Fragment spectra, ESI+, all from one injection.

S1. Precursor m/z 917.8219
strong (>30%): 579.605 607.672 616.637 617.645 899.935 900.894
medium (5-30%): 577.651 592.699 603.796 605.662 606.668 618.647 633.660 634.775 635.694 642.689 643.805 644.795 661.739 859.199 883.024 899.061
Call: Tentative composition C57H109N2O6+. This scan alone may not settle the call. Retention time: 71.2 min.

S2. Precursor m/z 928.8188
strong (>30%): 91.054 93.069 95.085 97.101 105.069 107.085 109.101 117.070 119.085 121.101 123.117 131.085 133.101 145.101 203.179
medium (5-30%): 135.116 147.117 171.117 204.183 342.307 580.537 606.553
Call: Tentative composition C59H108NO6+. Retention time: 71.2 min.

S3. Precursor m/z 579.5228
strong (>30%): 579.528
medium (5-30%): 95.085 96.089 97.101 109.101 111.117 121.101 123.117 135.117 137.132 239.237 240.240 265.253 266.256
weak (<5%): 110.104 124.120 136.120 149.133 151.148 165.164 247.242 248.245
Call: Fragments with one fitting formula: 165.164 C12H21+, 151.148 C11H19+, 149.133 C11H17+, 137.132 C10H17+, 135.117 C10H15+, 123.117 C9H15+, 121.101 C9H13+, 111.117 C8H15+, 109.101 C8H13+, 97.101 C7H13+, 95.085 C7H11+. Retention time: 71.3 min.

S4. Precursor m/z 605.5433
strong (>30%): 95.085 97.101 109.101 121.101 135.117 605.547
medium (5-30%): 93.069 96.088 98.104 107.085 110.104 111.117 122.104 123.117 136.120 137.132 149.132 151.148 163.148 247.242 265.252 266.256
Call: Fragments with one fitting formula: 163.148 C12H19+, 151.148 C11H19+, 149.132 C11H17+, 137.132 C10H17+, 135.117 C10H15+, 123.117 C9H15+, 121.101 C9H13+, 111.117 C8H15+, 109.101 C8H13+, 107.085 C8H11+, 97.101 C7H13+, 95.085 C7H11+, 93.069 C7H9+. Retention time: 71.3 min.

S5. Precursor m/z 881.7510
strong (>30%): 599.644 625.657
medium (5-30%): 577.664 [C41H85+] 579.674 580.661 581.662 597.644 603.642 [C42H83O+]
weak (<5%): 571.617 578.691 582.682 600.646 605.710 606.697 607.686 608.661 624.810 626.605 627.677 653.704 863.928 864.959
Call: Likely formula C55H102O6 ([M+Na]+, ion C55H102NaO6+). This scan alone may not settle the call. (p = 0.90). Retention time: 71.3 min.

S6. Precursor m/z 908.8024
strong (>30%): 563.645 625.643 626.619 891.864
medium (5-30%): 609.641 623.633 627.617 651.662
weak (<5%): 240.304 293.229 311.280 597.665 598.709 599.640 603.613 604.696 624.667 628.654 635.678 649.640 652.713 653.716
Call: Tentative composition C59H106NO5+. Another ion of the same compound would help confirm this. Retention time: 71.4 min.

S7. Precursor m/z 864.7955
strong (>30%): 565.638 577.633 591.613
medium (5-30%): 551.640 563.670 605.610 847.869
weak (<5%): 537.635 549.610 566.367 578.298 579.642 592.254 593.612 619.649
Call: Tentative composition C54H106NO6+. This scan alone may not settle the call. Retention time: 71.5 min.

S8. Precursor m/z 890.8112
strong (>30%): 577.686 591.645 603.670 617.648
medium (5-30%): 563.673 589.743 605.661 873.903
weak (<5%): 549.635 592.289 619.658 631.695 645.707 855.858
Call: Tentative composition C56H108NO6+. Retention time: 71.6 min.

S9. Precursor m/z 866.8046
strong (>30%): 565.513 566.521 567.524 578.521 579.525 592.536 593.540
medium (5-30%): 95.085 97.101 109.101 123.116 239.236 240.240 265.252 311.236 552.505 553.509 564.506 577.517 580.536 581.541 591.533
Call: Tentative composition C54H106NO6+. The selected precursor is its M+2 isotope peak. Retention time: 71.6 min.

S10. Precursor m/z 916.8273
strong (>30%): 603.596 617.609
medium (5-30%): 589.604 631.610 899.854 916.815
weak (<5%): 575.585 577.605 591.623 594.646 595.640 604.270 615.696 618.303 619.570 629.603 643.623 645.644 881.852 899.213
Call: The ion is C58H110NO6+. This scan alone may not settle the call. (p = 0.93). Retention time: 71.6 min.

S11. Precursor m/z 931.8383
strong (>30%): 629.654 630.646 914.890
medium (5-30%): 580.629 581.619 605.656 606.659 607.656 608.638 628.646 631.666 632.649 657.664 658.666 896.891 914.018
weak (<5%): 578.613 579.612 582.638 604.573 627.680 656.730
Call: Tentative composition C58H111N2O6+. Another ion of the same compound would help confirm this. Retention time: 71.6 min.

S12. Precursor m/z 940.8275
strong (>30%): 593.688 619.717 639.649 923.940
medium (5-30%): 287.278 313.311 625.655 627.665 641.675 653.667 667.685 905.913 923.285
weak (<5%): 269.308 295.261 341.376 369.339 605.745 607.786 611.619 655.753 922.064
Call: Tentative composition C60H110NO6+. Retention time: 71.6 min.

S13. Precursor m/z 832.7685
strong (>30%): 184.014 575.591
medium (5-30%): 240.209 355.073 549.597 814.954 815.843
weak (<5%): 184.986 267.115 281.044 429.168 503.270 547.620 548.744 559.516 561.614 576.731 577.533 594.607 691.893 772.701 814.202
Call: Tentative composition C53H102NO5+. This scan alone may not settle the call. Much of the strong signal is not assigned to this ion. Retention time: 71.7 min.

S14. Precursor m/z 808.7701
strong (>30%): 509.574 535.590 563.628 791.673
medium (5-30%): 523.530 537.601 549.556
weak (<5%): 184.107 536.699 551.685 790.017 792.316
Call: Tentative composition C51H102NO5+. This scan alone may not settle the call. Retention time: 71.7 min.

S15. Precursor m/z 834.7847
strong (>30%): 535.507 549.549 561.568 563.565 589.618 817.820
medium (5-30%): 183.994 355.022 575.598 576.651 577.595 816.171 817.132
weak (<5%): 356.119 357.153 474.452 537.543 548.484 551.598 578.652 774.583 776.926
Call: Tentative composition C53H104NO5+. This scan alone may not settle the call. Retention time: 71.7 min.

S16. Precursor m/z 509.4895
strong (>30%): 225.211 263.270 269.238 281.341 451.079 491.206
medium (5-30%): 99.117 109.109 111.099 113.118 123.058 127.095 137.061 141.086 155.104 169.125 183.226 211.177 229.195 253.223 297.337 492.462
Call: Tentative composition C33H65O3+. This scan alone may not settle the call. Much of the strong signal is not assigned to this ion. Retention time: 71.7 min.

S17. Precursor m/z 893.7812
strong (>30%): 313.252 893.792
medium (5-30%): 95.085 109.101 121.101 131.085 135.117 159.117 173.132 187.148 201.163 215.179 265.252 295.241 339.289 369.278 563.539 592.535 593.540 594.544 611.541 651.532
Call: Fragments with one fitting formula: 173.132 C13H17+, 159.117 C12H15+, 135.117 C10H15+, 131.085 C10H11+, 121.101 C9H13+, 109.101 C8H13+, 95.085 C7H11+. Retention time: 71.7 min.

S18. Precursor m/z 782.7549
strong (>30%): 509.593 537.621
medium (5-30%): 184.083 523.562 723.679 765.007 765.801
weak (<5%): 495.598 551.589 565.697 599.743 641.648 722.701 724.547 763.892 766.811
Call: Tentative composition C49H100NO5+. This scan alone may not settle the call. Retention time: 71.8 min.

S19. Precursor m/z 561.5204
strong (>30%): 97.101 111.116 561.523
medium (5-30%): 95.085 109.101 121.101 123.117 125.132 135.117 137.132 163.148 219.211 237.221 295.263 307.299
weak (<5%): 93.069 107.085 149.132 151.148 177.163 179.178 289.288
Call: Ranked ion formulas (unconfirmed): C37H69O3+ (score 0.86, explains 100%). Assuming C37H69O3+: assigned ions: 307.299 C21H39O+, 295.263 C19H35O2+, 289.288 C21H37+, 237.221 C16H29O+, 219.211 C16H27+, 163.148 C12H19+, 151.148 C11H19+, 149.132 C11H17+, 137.132 C10H17+, 135.117 C10H15+, 125.132 C9H17+, 123.117 C9H15+, 121.101 C9H13+, 111.116 C8H15+, 109.101 C8H13+, 107.085 C8H11+, 97.101 C7H13+, 95.085 C7H11+. Retention time: 71.8 min.

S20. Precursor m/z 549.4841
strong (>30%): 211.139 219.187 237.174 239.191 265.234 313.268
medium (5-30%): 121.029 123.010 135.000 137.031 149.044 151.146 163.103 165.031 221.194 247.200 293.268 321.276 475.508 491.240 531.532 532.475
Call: The ion is C35H65O4+. This scan alone may not settle the call. Retention time: 71.8 min.

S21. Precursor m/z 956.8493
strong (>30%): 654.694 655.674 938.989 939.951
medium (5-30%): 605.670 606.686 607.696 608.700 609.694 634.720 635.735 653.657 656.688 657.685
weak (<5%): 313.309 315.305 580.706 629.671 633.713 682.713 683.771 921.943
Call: Tentative composition C61H112NO6+. The selected precursor is its M+2 isotope peak. Retention time: 71.8 min.

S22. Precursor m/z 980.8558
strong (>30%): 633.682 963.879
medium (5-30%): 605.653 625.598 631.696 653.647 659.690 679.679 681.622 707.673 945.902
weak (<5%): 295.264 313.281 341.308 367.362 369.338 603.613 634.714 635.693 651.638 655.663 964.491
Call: Tentative composition C63H114NO6+. This scan alone may not settle the call. Retention time: 71.8 min.

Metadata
Sample origin: Homo sapiens
Instrument: LTQ Orbitrap Velos
Run details: material: Calu-3 2B4 cells; treatment: MERS-CoV expressing RFP infection; time: 12 hours; method: lipidomics, positive mode
Data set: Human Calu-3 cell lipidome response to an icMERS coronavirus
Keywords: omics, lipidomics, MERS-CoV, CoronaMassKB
